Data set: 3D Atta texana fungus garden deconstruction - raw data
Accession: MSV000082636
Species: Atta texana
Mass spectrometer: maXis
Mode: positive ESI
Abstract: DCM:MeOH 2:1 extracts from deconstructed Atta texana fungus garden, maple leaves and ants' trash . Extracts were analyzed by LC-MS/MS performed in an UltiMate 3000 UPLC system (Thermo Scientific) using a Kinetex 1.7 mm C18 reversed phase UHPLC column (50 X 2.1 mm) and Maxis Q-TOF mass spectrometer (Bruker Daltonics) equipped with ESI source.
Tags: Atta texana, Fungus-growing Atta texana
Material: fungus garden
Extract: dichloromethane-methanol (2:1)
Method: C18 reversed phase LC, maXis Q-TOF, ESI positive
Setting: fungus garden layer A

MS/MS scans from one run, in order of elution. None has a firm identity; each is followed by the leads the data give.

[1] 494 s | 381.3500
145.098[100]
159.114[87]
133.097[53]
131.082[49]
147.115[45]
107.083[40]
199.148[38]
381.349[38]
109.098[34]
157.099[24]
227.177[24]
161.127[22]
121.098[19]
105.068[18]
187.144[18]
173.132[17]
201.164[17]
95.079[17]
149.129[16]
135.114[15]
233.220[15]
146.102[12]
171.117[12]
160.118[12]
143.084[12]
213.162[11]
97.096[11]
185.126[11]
Small ions: 173.132 C13H17+, 171.117 C13H15+, 133.097 C5H13N2O2+.

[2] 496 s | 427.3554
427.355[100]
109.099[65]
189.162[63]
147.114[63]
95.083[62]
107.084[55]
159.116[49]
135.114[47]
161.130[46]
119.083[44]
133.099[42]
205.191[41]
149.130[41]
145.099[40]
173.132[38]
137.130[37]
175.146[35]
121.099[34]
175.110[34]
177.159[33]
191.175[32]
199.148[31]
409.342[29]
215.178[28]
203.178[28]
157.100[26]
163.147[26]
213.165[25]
Ion formula probably C29H47O2+. This scan alone may not settle the call. Much of the strong signal is not assigned to this ion.

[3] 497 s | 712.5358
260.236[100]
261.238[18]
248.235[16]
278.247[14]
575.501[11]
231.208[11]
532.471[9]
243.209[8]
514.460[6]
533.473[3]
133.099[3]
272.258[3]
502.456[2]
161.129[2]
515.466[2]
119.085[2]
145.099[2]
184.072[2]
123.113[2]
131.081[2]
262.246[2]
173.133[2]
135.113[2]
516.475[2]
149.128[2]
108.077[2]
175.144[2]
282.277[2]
A weak lead: HexCer 34:3;O3, C40H73NO9, [M+H]+.
Peaks:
  575.501: C37H67O4+ (loss of C3H7NO5)
  532.471: C34H62NO3+ (loss of C6H12O6)
  514.460: C34H60NO2+ (loss of C6H14O7)
  278.247: C18H32NO+
  260.236: C18H30N+
  243.209: C18H27+

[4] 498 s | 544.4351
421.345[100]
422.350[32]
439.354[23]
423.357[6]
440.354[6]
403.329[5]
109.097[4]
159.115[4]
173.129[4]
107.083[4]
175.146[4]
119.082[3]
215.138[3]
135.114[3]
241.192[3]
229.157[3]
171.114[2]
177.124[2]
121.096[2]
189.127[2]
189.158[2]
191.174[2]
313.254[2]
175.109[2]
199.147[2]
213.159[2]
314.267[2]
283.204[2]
Ion C34H58NO4+, likely [M+NH4]+ of C34H54O4; structure open. Much of the strong signal is not assigned to this ion.

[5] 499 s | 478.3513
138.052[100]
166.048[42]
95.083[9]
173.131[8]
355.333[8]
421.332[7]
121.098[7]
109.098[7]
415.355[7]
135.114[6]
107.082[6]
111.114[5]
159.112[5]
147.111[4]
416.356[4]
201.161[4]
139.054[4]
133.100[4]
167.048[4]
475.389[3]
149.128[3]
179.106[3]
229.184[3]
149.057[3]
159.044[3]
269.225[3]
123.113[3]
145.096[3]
The ion is C28H48NO5+. This scan alone may not settle the call.
Peaks:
  421.332: C26H45O4+ (loss of C2H3NO)

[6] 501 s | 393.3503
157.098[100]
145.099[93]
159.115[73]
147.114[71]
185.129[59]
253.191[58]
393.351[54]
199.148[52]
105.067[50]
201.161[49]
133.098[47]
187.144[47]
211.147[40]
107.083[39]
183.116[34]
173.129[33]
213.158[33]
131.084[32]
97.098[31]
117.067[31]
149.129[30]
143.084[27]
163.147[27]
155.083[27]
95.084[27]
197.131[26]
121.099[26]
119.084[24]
Ion formula probably C29H45+. This scan alone may not settle the call. Much of the strong signal is not assigned to this ion.

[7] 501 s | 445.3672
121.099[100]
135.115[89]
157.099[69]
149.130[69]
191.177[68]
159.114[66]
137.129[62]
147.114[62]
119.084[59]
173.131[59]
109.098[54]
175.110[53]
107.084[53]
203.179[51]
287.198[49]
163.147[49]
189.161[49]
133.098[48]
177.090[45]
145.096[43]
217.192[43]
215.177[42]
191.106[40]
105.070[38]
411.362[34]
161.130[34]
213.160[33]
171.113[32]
Ion C29H49O3+, likely [M+H]+ of C29H48O3; structure open. Much of the strong signal is not assigned to this ion.

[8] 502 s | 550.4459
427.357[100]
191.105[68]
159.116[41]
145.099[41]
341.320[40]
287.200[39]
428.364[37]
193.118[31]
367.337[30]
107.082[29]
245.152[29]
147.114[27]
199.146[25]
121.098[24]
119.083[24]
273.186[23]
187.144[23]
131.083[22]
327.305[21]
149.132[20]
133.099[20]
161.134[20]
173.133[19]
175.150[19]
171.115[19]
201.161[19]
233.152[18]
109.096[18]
Small ions: 173.133 C13H17+, 149.132 C11H17+.

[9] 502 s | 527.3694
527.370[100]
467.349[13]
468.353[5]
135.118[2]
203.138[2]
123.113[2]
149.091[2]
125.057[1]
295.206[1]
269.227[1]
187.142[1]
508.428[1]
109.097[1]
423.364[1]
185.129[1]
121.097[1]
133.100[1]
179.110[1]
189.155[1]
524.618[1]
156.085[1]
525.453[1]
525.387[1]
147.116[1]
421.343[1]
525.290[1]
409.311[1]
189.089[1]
Ion formula probably C31H52NaO5+.

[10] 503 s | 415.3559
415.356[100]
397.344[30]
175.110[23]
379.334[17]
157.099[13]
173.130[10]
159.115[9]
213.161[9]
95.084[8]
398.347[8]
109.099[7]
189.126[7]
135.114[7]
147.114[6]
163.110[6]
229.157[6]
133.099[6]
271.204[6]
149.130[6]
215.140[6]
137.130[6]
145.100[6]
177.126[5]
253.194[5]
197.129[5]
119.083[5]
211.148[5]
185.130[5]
The ion is C28H47O2+. This scan alone may not settle the call.

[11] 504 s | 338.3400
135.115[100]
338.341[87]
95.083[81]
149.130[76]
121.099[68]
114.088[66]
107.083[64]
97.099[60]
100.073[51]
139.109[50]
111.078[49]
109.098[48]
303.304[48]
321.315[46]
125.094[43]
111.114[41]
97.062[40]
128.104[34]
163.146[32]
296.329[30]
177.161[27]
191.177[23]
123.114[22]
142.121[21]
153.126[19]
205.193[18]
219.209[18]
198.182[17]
The ion is C22H44NO+. This scan alone may not settle the call. Much of the strong signal is not assigned to this ion.

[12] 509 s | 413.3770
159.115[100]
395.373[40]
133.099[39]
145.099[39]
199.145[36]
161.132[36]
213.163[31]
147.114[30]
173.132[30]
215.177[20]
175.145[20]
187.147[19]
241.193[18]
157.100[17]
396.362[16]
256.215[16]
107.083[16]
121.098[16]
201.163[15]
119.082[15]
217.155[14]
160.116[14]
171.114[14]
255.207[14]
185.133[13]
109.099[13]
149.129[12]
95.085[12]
The ion is C29H49O+. This scan alone may not settle the call. Much of the strong signal is not assigned to this ion.

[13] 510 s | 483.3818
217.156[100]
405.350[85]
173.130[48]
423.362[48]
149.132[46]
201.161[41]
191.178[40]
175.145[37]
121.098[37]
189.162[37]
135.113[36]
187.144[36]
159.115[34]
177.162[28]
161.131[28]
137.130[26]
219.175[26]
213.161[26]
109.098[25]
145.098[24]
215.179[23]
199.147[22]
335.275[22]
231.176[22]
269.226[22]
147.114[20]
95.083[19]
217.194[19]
Ion C32H51O3+, likely [M+H]+ of C32H50O3; structure open. Much of the strong signal is not assigned to this ion.

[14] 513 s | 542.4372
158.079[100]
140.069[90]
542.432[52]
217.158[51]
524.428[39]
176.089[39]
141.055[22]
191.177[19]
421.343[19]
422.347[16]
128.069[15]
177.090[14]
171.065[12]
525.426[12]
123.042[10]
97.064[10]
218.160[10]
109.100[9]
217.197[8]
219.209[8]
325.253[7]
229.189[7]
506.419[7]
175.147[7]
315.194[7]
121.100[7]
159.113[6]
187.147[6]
Mass differences fit H2O to 524.428. Small ions: 141.055 C7H9O3+. Formula candidates: C29H61NNaO6+, score 0.09.

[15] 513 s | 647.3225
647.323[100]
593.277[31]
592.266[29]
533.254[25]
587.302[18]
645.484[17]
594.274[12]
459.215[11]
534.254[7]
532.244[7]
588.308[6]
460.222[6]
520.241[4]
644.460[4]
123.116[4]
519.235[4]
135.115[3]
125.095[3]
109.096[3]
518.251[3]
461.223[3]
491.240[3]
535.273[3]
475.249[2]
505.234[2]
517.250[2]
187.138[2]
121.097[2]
Mass differences fit C2H4O2 to 587.302. Small ions: 121.097 C4H13N2O2+.
